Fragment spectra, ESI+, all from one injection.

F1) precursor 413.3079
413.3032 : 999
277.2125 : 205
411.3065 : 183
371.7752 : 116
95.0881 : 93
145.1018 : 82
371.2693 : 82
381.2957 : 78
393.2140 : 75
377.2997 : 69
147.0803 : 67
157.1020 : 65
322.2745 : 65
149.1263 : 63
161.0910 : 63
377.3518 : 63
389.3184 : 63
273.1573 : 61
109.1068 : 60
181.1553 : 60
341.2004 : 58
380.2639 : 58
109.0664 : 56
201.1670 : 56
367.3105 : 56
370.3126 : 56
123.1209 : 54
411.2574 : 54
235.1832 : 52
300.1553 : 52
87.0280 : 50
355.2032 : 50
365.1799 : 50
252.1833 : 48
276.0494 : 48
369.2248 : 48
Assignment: Best ion formula, uncertain: C27H41O3+. A better scan would help confirm this. Observed at 9.0 min.

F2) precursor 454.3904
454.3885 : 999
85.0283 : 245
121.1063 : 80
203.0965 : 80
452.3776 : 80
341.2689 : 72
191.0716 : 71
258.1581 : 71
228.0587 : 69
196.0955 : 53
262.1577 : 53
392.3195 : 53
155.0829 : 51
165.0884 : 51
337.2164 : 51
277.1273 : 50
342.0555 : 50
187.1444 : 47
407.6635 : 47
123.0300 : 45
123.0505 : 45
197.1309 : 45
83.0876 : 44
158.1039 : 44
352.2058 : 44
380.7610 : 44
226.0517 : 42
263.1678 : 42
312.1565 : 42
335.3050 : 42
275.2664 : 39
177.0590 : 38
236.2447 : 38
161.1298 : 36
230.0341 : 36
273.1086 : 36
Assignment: Ion formula C27H52NO4+; adduct and structure open. A better scan would help confirm this. Observed at 9.1 min.

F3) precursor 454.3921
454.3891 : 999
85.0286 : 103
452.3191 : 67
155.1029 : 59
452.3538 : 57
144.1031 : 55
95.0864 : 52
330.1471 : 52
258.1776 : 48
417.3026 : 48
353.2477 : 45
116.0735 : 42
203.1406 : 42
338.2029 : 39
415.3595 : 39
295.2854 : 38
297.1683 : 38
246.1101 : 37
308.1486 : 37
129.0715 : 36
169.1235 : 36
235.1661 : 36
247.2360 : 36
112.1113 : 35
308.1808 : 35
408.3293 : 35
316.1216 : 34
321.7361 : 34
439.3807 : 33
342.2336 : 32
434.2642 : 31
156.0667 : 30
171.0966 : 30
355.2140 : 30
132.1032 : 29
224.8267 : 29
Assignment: Ion formula C27H52NO4+; adduct and structure open. A better scan would help confirm this. Observed at 9.1 min.

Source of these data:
Sample origin: Mus musculus
Instrument: maXis
Preparation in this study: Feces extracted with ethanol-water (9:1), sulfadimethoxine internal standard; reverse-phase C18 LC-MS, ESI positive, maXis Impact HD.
Extract: ethanol-water (9:1)
Method: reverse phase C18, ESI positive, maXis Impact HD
Genotype: Rag1 knockout
Time: 11 months
Antibiotics: none
Material: feces
Treatment: high-fat diet
Health: NASH, obese, no b or t cells
Strain: C57Bl/6
Data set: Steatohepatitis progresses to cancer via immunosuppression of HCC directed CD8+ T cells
